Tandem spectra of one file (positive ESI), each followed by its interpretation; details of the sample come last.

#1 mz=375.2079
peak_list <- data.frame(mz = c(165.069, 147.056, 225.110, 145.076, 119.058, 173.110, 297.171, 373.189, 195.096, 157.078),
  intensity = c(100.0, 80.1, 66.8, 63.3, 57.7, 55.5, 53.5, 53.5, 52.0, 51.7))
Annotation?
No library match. No formula scored well. tR 4.4 min.

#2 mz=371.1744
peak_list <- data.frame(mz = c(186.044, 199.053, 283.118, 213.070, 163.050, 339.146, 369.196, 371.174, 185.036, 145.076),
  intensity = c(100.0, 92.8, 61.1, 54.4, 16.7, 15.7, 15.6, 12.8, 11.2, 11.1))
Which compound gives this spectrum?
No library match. No formula scored well. Precursor loses CH4O to 339.146. tR 4.5 min.

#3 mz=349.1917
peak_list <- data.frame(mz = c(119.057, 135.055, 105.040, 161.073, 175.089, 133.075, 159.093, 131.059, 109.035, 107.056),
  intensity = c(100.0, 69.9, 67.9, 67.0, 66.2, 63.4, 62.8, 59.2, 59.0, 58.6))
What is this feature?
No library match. No formula scored well. tR 4.5 min.

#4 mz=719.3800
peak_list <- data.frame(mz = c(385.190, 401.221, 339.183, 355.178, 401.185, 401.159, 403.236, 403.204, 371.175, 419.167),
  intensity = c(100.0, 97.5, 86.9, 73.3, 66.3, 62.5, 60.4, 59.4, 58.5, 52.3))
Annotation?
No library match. Formula candidates: C34H59N2O12S+ (score 0.20, explains 100%). tR 4.5 min.

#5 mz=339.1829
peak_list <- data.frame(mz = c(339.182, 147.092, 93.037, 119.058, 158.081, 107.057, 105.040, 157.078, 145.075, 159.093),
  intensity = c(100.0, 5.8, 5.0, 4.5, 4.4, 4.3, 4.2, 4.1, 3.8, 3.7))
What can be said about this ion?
Tentative composition C19H23N4O2+. A better scan would help confirm this. tR 4.6 min.

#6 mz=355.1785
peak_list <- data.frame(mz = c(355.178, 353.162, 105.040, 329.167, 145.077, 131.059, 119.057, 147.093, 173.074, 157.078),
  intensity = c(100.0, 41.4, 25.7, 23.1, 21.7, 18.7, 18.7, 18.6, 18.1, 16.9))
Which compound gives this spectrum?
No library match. No formula scored well. tR 4.6 min.

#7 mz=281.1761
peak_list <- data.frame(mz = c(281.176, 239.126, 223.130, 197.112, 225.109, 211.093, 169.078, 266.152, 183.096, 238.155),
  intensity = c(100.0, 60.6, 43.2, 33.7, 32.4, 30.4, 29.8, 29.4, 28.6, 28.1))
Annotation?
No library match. No formula scored well. tR 4.6 min.

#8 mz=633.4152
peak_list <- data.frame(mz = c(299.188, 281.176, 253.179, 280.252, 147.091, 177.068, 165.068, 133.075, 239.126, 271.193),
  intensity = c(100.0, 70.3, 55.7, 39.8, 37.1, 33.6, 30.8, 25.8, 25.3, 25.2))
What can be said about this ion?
Tentative composition C40H57O6+. Another ion of the same compound would help confirm this. Much of the strong signal is not assigned to this ion. tR 4.7 min.

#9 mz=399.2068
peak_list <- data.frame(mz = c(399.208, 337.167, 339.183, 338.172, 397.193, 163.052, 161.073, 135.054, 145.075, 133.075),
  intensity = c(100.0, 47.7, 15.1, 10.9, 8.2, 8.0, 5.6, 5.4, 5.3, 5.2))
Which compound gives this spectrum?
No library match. No formula scored well. tR 4.7 min.

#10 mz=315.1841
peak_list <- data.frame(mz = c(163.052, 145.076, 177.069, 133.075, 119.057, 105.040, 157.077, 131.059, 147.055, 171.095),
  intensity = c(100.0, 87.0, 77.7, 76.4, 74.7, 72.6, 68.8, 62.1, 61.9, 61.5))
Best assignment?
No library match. No formula scored well. tR 4.7 min.

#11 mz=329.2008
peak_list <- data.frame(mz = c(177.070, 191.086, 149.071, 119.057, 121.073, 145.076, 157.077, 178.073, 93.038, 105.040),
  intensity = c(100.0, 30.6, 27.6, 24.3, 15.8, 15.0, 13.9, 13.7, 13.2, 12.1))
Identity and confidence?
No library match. No formula scored well. tR 4.8 min.

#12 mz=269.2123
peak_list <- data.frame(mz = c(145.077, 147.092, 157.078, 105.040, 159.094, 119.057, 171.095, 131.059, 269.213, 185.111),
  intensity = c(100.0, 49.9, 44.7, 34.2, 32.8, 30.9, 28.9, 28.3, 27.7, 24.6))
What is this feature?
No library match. No formula scored well. tR 4.8 min.

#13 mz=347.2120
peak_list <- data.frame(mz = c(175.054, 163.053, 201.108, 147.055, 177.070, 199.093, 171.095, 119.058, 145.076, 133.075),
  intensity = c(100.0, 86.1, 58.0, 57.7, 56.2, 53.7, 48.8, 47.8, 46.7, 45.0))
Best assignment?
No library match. No formula scored well. tR 4.8 min.

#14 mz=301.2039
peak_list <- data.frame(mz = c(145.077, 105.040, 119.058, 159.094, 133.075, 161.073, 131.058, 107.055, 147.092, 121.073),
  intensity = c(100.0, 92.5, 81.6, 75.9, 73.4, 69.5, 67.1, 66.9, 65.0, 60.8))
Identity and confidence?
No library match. No formula scored well. tR 4.9 min.

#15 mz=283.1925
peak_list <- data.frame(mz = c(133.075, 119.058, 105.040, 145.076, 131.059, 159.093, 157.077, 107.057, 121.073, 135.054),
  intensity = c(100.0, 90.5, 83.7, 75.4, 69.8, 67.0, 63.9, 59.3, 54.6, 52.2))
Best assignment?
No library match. No formula scored well. tR 4.9 min.

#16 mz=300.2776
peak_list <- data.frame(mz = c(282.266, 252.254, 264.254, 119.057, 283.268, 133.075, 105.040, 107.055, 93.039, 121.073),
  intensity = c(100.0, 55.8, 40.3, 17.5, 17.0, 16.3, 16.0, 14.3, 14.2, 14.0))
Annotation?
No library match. No formula scored well. Precursor loses H2O to 282.266. tR 5.0 min.

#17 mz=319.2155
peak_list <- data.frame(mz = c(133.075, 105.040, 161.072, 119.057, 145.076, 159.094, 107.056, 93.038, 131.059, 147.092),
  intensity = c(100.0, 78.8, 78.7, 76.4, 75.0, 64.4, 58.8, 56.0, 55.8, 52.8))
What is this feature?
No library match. No formula scored well. tR 5.0 min.

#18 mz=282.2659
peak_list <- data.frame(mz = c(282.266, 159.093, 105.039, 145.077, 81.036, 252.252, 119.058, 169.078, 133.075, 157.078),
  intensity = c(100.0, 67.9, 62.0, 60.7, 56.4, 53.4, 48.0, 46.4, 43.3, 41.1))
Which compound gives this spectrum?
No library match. No formula scored well. tR 5.0 min.

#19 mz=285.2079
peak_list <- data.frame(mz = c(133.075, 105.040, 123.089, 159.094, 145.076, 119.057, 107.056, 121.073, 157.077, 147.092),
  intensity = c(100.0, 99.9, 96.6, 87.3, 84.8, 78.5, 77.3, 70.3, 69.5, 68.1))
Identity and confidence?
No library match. No formula scored well. tR 5.0 min.

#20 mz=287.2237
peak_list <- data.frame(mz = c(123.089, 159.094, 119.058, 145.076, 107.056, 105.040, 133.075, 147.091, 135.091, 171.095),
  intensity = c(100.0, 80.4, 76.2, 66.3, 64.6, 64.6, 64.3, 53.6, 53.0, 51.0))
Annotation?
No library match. No formula scored well. tR 5.0 min.

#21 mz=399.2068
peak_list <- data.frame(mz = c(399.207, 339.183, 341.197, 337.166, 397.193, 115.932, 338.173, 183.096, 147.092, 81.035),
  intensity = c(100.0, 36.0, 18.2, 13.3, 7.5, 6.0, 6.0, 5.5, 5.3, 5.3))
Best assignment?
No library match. No formula scored well. tR 5.1 min.

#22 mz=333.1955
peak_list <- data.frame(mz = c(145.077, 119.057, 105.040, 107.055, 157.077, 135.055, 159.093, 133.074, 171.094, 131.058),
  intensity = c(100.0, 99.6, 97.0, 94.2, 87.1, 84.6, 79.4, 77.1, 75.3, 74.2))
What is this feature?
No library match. No formula scored well. tR 5.1 min.

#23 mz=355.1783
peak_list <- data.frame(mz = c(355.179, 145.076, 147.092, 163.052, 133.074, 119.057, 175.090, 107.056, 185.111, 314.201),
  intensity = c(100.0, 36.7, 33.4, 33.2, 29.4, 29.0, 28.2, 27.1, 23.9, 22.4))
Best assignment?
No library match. No formula scored well. tR 5.1 min.

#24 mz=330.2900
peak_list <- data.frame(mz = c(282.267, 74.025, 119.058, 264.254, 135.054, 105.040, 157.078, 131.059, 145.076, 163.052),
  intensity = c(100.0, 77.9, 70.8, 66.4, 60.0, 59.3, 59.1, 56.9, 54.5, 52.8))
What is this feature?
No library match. No formula scored well. tR 5.2 min.

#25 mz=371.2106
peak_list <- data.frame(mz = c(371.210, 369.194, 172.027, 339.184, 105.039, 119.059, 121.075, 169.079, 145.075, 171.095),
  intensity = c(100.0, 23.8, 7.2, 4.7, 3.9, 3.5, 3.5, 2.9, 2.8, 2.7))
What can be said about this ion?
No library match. No formula scored well. Precursor loses CH4O to 339.184. tR 5.2 min.

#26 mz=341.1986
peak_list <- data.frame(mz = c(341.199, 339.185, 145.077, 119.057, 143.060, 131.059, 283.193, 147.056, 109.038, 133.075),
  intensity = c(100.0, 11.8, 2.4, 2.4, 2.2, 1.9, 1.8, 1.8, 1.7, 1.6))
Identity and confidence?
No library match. No formula scored well. By mass alone: 143.060 C9H7N2+. tR 5.2 min.

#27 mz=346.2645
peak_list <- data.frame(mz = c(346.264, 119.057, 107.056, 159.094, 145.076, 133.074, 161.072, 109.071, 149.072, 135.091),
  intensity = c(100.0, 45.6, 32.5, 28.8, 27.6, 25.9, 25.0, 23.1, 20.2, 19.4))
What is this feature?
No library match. No formula scored well. tR 5.3 min.

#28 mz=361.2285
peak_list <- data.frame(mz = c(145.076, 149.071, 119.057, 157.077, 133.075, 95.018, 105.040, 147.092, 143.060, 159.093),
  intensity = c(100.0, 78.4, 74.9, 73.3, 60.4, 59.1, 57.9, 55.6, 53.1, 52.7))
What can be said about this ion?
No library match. No formula scored well. By mass alone: 143.060 C9H7N2+. tR 5.3 min.

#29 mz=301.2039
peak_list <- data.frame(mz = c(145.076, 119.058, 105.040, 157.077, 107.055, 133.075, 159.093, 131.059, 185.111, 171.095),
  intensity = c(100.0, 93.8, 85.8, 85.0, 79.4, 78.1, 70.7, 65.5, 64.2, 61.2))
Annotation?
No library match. No formula scored well. tR 5.4 min.

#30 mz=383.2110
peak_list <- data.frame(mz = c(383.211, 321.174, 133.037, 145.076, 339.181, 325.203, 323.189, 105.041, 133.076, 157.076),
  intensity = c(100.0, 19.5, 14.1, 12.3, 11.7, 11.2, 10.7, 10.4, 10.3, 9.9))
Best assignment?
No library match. No formula scored well. Precursor loses C2H4O2 to 323.189. By mass alone: 133.076 C8H9N2+. tR 5.4 min.

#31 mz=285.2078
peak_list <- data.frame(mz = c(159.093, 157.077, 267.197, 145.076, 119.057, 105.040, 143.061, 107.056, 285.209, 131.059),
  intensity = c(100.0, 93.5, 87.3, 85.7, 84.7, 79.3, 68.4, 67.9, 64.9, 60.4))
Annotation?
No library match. No formula scored well. Precursor loses H2O to 267.197. By mass alone: 143.061 C9H7N2+. tR 5.4 min.

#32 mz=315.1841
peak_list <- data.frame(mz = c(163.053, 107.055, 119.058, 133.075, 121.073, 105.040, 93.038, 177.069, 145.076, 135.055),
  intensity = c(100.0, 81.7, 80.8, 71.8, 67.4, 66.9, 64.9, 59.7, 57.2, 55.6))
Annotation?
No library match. No formula scored well. tR 5.4 min.

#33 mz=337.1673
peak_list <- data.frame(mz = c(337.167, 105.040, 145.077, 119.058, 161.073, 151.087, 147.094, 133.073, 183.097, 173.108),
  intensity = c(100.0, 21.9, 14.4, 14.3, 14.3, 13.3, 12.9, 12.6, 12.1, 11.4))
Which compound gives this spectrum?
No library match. No formula scored well. By mass alone: 173.108 C11H13N2+. tR 5.5 min.

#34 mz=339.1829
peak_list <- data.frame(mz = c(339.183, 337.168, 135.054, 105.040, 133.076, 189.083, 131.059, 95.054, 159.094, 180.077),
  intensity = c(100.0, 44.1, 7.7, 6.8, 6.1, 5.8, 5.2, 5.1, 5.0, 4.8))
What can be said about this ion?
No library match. No formula scored well. By mass alone: 133.076 C8H9N2+. tR 5.5 min.

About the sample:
Source: Sarcophyton glaucum
MS platform: maXis
Study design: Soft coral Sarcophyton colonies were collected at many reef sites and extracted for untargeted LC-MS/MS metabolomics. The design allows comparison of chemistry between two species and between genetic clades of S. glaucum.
Material: soft coral tissue, dried
Extract: dichloromethane-methanol (1:1)
Method: C18 reverse phase, ESI positive, maXis
Latitude and longitude as deposited: 7.54 N, 134.47 E
Genotype: clade D
Title: Sarcophyton coral samples from Palau
